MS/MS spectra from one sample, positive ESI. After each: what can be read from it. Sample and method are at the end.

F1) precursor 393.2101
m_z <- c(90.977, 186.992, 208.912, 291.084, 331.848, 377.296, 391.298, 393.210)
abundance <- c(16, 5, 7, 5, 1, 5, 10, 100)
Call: Composition C16H34NaO9+; not identified further. Another ion of the same compound would help confirm this. Eluted at 9.6 min.

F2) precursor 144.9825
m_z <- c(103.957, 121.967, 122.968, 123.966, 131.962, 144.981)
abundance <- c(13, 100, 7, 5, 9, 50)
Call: Reads as inorganic or metal-containing ion. Confidence 0.80. Eluted at 9.6 min.

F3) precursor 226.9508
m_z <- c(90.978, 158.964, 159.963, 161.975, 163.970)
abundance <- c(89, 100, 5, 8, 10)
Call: Reads as inorganic or metal-containing ion. Confidence 0.80. Eluted at 9.7 min.

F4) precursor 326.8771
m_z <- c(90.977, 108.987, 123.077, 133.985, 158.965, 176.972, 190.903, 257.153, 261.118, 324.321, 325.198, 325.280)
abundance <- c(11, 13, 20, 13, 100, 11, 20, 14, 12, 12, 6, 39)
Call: Reads as inorganic or metal-containing ion. This scan alone may not settle the call. Confidence 0.76. Eluted at 9.7 min.

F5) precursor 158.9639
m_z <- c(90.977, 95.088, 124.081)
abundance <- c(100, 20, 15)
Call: Reads as salt cluster ion (C2H2O4Na3+). This scan alone may not settle the call. Confidence 0.94. Eluted at 9.8 min.

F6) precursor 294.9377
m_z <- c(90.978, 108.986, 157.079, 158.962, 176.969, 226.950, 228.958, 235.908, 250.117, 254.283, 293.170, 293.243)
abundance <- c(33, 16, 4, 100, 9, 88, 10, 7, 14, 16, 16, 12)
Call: Reads as salt cluster ion (C4O4F6Na3+). Confidence 0.97. Eluted at 9.9 min.

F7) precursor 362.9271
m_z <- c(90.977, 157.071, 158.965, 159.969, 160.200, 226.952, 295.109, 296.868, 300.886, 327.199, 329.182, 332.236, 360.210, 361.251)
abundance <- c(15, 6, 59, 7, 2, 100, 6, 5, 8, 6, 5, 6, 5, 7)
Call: Reads as inorganic or metal-containing ion. Confidence 0.80. Eluted at 9.9 min.

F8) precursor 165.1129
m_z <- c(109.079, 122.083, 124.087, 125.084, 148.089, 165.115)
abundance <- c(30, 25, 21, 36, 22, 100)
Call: Tentative composition C8H13N4+. This scan alone may not settle the call. Confidence 0.77. Eluted at 9.9 min.
Assigned peaks: 124.087 C6H10N3+ (C2H3N lost) | 125.084 C5H9N4+ (C3H4 lost) | 148.089 C8H10N3+ (NH3 lost) | 165.115 C8H13N4+ (precursor)

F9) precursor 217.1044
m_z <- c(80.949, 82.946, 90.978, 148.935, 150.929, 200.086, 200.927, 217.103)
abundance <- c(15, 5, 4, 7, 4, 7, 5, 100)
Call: Reads as inorganic or metal-containing ion. This scan alone may not settle the call. Confidence 0.74. Eluted at 9.9 min.

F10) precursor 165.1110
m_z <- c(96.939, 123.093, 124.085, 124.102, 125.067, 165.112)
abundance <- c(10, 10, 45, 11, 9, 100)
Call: C6H14N4Na+; most likely C6H14N4 as [M+Na]+. No structure assigned. This scan alone may not settle the call. Confidence 0.72. Eluted at 9.9 min.
Assigned peaks: 124.085 C4H11N3Na+ (C2H3N lost) | 165.112 C6H14N4Na+ (precursor)

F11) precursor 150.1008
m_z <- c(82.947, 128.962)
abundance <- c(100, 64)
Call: Tentative composition C8H12N3+. This scan alone may not settle the call. Eluted at 9.9 min.

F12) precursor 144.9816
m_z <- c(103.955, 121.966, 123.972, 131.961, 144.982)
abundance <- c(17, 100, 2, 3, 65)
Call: Reads as inorganic or metal-containing ion. Confidence 0.80. Eluted at 9.9 min.

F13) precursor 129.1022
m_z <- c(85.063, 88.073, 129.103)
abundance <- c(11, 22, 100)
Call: Composition C6H13N2O+; not identified further. This scan alone may not settle the call. Eluted at 10.0 min.

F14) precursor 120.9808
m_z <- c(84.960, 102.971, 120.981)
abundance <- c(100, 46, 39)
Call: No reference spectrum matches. No confident formula. Precursor loses H2O to 102.971, 2 H2O to 84.960. Eluted at 10.0 min.

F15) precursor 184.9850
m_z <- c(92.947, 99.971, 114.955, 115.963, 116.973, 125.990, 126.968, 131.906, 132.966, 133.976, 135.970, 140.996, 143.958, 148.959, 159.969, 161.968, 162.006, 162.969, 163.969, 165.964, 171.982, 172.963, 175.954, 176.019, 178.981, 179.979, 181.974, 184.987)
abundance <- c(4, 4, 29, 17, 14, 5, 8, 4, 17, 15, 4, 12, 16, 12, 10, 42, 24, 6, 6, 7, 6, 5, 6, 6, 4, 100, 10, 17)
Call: Reads as inorganic or metal-containing ion. This scan alone may not settle the call. Confidence 0.78. Eluted at 10.0 min.

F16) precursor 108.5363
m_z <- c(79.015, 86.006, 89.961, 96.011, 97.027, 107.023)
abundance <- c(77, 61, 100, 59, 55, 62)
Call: Reads as inorganic or metal-containing ion. This scan alone may not settle the call. Confidence 0.70. Eluted at 10.0 min.

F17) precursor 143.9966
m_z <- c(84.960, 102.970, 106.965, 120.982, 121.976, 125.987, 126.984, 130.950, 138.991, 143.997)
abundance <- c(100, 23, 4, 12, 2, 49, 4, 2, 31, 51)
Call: Reads as inorganic or metal-containing ion. Confidence 0.80. Eluted at 10.0 min.

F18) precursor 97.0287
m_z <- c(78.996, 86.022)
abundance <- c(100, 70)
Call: Tentative composition C5H5O2+. This scan alone may not settle the call. Eluted at 10.0 min.

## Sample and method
Species: Homo sapiens
Mass spectrometer: maXis
Clinical group: healthy
Material: facial skin swab
Extract: ethanol-water 1:1
Method: C18 reverse phase, ESI positive, maXis
Study: Shiseido skin samples
